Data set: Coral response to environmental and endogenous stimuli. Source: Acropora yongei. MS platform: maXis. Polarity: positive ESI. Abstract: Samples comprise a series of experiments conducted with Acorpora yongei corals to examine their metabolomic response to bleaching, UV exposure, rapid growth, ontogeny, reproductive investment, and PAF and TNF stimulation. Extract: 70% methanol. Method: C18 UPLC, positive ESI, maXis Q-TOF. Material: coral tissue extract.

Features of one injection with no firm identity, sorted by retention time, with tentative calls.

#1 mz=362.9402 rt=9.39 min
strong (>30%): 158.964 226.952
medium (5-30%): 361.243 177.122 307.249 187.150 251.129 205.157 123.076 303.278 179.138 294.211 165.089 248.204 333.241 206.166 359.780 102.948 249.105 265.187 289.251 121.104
Reads as inorganic or metal-containing ion. A better scan would help confirm this.

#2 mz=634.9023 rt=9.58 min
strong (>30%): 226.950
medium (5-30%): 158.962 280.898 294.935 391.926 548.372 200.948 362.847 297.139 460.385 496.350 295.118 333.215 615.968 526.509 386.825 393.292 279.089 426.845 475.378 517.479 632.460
Reads as inorganic or metal-containing ion. A better scan would help confirm this.

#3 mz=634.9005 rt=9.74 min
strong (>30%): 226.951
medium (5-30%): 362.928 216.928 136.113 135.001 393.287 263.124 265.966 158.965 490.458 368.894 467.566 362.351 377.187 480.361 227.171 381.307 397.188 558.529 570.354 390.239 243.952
Reads as inorganic or metal-containing ion. A better scan would help confirm this.
